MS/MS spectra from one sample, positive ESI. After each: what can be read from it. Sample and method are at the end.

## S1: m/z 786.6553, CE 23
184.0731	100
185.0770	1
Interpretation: Probably SM 40:2;O2, C45H89N2O6P, as [M+H]+. What was isolated is the M+1 isotope of that ion. The spectrum may be mixed. Eluted at 470 s.

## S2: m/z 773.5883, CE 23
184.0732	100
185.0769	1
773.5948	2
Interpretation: Best ion formula, uncertain: C43H83NO8P+. Eluted at 471 s.

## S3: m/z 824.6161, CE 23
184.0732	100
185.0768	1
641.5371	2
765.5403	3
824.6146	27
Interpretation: Ion C47H87NO8P+, likely [M+H]+ of C47H86NO8P; structure open. Class: Glycerophospholipids. Eluted at 471 s.
Fragment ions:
184.0732 C5H15NO4P+
824.6146 precursor

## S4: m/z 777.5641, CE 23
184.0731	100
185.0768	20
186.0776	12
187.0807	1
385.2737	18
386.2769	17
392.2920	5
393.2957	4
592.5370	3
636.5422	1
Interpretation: Best ion formula, uncertain: C45H79NO7P+. Class: Glycerophospholipids. What was isolated is the M+1 isotope of that ion. The spectrum may be mixed. Eluted at 472 s.

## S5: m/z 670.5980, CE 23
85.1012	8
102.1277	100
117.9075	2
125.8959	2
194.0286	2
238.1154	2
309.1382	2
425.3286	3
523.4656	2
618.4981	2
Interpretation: Best ion formula, uncertain: C40H80NO6+. This scan alone may not settle the call. Eluted at 472 s.
Fragment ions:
85.1012 C6H13+
102.1277 C6H16N+

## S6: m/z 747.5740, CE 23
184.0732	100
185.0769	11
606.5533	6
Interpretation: Composition C41H81NO8P+; not identified further. Class: Glycerophospholipids. What was isolated is the M+1 isotope of that ion. The spectrum may be mixed. Eluted at 473 s.

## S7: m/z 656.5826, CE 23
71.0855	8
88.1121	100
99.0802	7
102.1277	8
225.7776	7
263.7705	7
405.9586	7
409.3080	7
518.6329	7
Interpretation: Best ion formula, uncertain: C39H78NO6+. This scan alone may not settle the call. Eluted at 473 s.
Fragment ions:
71.0855 C5H11+
99.0802 C6H11O+

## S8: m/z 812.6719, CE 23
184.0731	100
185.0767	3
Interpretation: Probably SM 42:3;O2, C47H91N2O6P, as [M+H]+. What was isolated is the M+1 isotope of that ion. The spectrum may be mixed. Eluted at 476 s.

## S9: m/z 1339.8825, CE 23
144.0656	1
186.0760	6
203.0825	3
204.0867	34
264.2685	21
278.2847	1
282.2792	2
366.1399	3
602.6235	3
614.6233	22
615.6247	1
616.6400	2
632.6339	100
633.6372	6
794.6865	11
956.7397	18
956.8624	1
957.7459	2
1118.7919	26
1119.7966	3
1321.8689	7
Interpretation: Composition C68H127N2O23+; not identified further. Much of the strong signal is not assigned to this ion. Eluted at 477 s.

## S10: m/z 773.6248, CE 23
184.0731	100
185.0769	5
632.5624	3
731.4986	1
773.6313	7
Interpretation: Probably PC O-36:2, C44H86NO7P, as [M+H]+. What was isolated is the M+1 isotope of that ion. Eluted at 477 s.

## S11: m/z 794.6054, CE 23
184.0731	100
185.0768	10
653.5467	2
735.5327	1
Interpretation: Ion C46H85NO7P+, likely [M+H]+ of C46H84NO7P; structure open. Class: Glycerophospholipids. The spectrum may be mixed. Eluted at 477 s.
Fragment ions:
184.0731 C5H15NO4P+

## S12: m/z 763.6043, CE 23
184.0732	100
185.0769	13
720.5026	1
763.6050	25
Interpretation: Probably PC 34:0, C42H84NO8P, as [M+H]+. What was isolated is the M+1 isotope of that ion. Eluted at 477 s.

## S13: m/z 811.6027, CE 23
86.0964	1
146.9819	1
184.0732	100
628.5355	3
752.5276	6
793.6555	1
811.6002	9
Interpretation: Probably PC 38:4, C46H84NO8P, as [M+H]+. What was isolated is the M+1 isotope of that ion. The spectrum may be mixed. Eluted at 478 s.

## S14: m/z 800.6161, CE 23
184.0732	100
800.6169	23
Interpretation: Best ion formula, uncertain: C45H87NO8P+. Eluted at 479 s.
Fragment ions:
184.0732 C5H15NO4P+
800.6169 precursor

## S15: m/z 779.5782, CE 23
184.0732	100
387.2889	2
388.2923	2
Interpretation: Composition C45H81NO7P+; not identified further. Class: Glycerophospholipids. What was isolated is the M+1 isotope of that ion. The spectrum may be mixed. Eluted at 480 s.

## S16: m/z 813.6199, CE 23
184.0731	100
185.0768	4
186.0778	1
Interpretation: [M+H]+ of PC 38:3, C46H86NO8P. What was isolated is the M+1 isotope of that ion. Eluted at 482 s.

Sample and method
Species: Homo sapiens
Instrument: Thermo Orbitrap Exploris 240
Study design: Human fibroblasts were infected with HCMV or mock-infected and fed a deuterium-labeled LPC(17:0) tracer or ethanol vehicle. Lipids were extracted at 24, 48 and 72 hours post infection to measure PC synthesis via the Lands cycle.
Strain: HFF-hTERT fibroblasts
Material: cultured fibroblast cells
Treatment: HCMV infection (TB40/E-GFP)
Time: 48 hours post infection
Dataset: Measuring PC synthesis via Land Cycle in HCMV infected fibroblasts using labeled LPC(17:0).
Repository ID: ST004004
